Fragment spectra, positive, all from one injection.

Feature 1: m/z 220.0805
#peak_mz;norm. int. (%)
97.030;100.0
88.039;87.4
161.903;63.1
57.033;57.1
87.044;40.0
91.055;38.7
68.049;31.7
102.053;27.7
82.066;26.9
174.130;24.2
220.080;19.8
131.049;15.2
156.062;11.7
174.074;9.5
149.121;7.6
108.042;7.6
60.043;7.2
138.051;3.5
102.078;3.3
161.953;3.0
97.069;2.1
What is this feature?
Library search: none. Formula: undetermined. Mass differences fit C5H8O4 to 88.039. Fragments with one fitting formula: 91.055 C7H7+, 88.039 C3H6NO2+, 87.044 C4H7O2+, 82.066 C5H8N+, 68.049 C4H6N+, 57.033 C3H5O+. Often a marker: 91.055 (benzyl or tropylium); isomers are possible.

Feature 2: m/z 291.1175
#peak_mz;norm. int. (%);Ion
130.050;100.0;C5H8NO3+
97.029;83.3;C5H5O2+
208.059;74.4;C10H10NO4+
142.049;34.0;C6H8NO3+
225.088;23.4;C10H13N2O4+
192.065;23.0;C10H10NO3+
84.045;22.9;C4H6NO+
162.055;18.9;C9H8NO2+
69.033;17.7;C4H5O+
209.090;17.1;
179.077;15.9;
111.042;15.1;
177.049;13.5;C5H9N2O5+
109.102;13.4;C8H13+
147.074;12.9;
111.066;11.5;
81.032;11.3;
43.055;10.7;C3H7+
112.040;10.5;
159.074;9.6;
74.060;9.6;C3H8NO+
157.063;9.4;
226.069;9.1;
56.049;8.6;C3H6N+
109.028;8.5;C6H5O2+
172.057;8.3;
164.071;8.2;C9H10NO2+
237.088;7.8;C11H13N2O4+
96.042;7.8;
85.029;7.6;C4H5O2+
180.058;7.2;
148.080;6.8;
100.953;6.7;
212.047;6.6;
194.078;4.9;
243.248;4.9;
What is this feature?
Tentative composition C11H19N2O7+. Class: Carboxylic acids and derivatives. Confidence 0.55.

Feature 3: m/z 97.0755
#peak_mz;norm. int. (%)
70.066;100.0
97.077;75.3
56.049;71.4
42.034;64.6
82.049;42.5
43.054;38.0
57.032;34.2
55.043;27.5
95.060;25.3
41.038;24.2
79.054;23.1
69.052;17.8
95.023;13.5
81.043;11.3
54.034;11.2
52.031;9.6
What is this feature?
Tentative composition C5H9N2+. This spectrum alone may not be enough to confirm it.

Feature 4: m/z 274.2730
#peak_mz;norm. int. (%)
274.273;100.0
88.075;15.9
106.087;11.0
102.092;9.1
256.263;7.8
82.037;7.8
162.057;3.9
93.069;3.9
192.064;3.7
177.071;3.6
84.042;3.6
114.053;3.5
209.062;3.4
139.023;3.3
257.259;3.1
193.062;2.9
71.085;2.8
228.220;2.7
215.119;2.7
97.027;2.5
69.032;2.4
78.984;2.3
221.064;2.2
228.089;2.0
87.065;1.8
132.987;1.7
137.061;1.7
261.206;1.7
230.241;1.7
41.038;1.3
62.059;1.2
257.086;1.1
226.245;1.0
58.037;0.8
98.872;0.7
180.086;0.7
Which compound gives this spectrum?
Tentatively Lauryldiethanolamine, CCCCCCCCCCCCN(CCO)CCO or a related isomer (C16H35NO2, [M+H]+).

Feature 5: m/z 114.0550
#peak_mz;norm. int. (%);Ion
56.050;100.0;C3H6N+
86.060;26.2;C4H8NO+
59.015;18.5;
60.056;7.2;
58.027;4.2;
46.027;3.8;
41.027;3.5;
55.042;2.8;
55.054;2.7;
What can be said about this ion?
C5H8NO2+; most likely C5H7NO2 as [M+H]+. No structure assigned. Confidence 0.85.
Chance of each structure for C5H7NO2 [M+H]+: N-Methylsuccinimide, CN1C(=O)CCC1=O: 0.34; 2-ethylidene-1,3-oxazolidin-4-one, CC=C1NC(=O)CO1: 0.03; other: 0.63

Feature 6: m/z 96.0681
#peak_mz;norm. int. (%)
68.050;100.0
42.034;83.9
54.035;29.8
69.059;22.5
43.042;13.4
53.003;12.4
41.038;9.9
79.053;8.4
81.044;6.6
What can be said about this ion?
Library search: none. Formula: undetermined. Fragments with one fitting formula: 81.044 C4H5N2+, 68.050 C4H6N+, 54.035 C3H4N+, 42.034 C2H4N+, 41.038 C3H5+.

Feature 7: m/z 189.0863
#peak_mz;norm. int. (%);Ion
102.055;100.0;C4H8NO2+
56.050;81.5;C3H6N+
145.100;21.9;
162.075;14.4;C6H12NO4+
85.029;12.3;C4H5O2+
148.084;11.2;
44.048;10.9;
114.055;10.5;C5H8NO2+
70.067;9.4;
60.044;6.5;C2H6NO+
143.079;5.5;
130.048;4.0;
42.034;2.8;
149.095;2.7;
128.893;2.6;
147.909;2.2;
Annotation?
C7H13N2O4+; most likely C7H12N2O4 as [M+H]+. No structure assigned. Class: Carboxylic acids and derivatives. Confidence 0.89.

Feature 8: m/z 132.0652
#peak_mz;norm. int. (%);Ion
62.929;100.0;
56.050;99.6;C3H6N+
45.034;87.0;C2H5O+
74.061;60.7;C3H8NO+
42.034;22.7;C2H4N+
60.044;16.8;C2H6NO+
58.066;16.4;C3H8N+
86.059;14.3;C4H8NO+
88.039;11.5;C3H6NO2+
44.050;4.4;C2H6N+
103.953;2.8;
What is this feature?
C5H10NO3+; most likely C5H9NO3 as [M+H]+. No structure assigned. Confidence 0.89.
Chance of each structure for C5H9NO3 [M+H]+: 3-(2-hydroxyethyl)-1,3-oxazolidin-5-one, O=C1CN(CCO)CO1: 0.06; 2-(1,3-oxazolidin-3-yl)acetic acid, O=C(O)CN1CCOC1: 0.06; other: 0.88

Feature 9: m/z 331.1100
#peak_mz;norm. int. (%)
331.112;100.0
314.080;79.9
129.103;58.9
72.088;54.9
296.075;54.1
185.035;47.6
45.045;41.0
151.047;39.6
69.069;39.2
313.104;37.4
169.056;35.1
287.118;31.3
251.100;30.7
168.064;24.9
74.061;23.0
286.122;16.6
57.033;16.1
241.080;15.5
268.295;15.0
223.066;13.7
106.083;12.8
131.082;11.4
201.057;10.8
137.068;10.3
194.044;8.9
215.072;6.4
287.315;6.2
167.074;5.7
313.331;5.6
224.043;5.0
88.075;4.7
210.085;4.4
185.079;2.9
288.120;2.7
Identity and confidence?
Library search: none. Formula: undetermined. Mass differences fit H2O + NH3 to 296.075, C6H12O6 to 151.047. Fragments with one fitting formula: 129.103 C6H13N2O+, 88.075 C4H10NO+, 74.061 C3H8NO+, 57.033 C3H5O+.

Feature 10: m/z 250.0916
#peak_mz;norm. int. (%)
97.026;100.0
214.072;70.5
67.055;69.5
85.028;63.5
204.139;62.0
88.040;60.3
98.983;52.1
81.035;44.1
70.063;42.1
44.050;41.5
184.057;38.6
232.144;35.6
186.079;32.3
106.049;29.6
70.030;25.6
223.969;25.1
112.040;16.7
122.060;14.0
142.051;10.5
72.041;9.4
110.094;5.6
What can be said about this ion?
Tentative composition C9H16NO7+.

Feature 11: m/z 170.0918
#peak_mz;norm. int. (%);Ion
96.068;100.0;
109.076;38.6;C6H9N2+
170.092;12.5;precursor
126.103;11.7;C6H12N3+
68.050;11.7;C4H6N+
97.076;9.9;C5H9N2+
125.071;9.5;C6H9N2O+
124.084;7.9;
83.061;6.6;
56.051;5.4;
92.968;4.2;
95.059;2.7;
What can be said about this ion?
Tentatively 3-methylhistidine, Cn1cncc1CC(N)C(=O)O (C7H11N3O2, [M+H]+). Class: Carboxylic acids and derivatives. Confidence 0.58.
Chance of each structure for C7H11N3O2 [M+H]+: 3-methylhistidine, Cn1cncc1CC(N)C(=O)O: 0.58; 1-Methyl-L-histidine, Cn1cnc(CC(N)C(=O)O)c1: 0.19; other: 0.23

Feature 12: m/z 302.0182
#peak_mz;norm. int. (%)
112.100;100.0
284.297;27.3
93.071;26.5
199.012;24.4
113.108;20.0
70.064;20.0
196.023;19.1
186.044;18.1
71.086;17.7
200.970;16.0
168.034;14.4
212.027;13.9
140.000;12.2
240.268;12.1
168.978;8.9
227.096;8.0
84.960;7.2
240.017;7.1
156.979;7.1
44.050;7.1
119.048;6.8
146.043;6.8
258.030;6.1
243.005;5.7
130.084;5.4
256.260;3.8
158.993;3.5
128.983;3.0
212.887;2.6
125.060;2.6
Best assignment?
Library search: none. Formula: undetermined. Fragments with one fitting formula: 44.050 C2H6N+.

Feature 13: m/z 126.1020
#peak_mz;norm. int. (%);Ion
96.069;100.0;
109.076;35.6;C6H9N2+
97.076;32.3;C5H9N2+
95.061;16.1;C5H7N2+
98.073;10.1;
58.064;7.4;
84.959;6.1;
85.045;3.8;
What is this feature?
Tentatively 3-methylhistamine, Cn1cncc1CCN (C6H11N3, [M+H]+). Class: Azoles. Confidence 0.56.
Chance of each structure for C6H11N3 [M+H]+: 3-methylhistamine, Cn1cncc1CCN: 0.56; 1-Methylhistamine, Cn1cnc(CCN)c1: 0.05; other: 0.39

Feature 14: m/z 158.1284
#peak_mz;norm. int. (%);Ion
46.065;100.0;C2H8N+
43.055;73.1;C3H7+
71.050;54.7;
70.065;47.6;C4H8N+
41.039;22.8;C3H5+
129.064;18.4;
88.085;16.8;
57.070;12.9;C4H9+
77.035;8.6;
60.043;8.2;
46.029;6.5;CH4NO+
58.909;5.0;
72.045;4.2;C3H6NO+
71.083;2.7;
Annotation?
C7H16N3O+; most likely C7H15N3O as [M+H]+. No structure assigned. Confidence 0.80.

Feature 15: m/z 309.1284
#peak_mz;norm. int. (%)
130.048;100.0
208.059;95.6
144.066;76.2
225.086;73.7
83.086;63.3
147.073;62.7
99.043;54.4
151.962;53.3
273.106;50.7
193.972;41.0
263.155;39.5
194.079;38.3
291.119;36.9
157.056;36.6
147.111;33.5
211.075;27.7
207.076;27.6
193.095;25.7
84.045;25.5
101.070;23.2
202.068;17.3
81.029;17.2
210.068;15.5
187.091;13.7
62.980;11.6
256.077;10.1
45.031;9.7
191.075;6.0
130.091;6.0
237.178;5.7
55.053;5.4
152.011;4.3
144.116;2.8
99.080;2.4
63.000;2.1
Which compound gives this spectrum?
Tentative composition C11H21N2O8+.

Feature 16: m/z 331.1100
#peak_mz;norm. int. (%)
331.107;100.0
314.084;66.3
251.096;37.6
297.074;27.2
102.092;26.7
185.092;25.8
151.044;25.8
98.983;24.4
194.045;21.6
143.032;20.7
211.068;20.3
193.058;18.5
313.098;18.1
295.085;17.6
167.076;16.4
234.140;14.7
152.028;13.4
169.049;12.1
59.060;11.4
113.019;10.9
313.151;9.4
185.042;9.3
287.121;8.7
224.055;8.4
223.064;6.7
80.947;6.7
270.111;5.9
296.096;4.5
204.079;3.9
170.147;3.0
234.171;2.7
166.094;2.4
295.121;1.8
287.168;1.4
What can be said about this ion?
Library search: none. Formula: undetermined. Mass differences fit NH3 to 314.084, H2O to 313.098, CO2 to 287.121. Fragments with one fitting formula: 102.092 C5H12NO+, 59.060 C2H7N2+.

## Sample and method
Sample origin: Homo sapiens
Acquired on: 6545 Q-TOF LC/MS
Dataset: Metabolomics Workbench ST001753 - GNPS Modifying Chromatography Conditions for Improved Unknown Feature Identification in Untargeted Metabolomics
Keywords: GNPS
MassIVE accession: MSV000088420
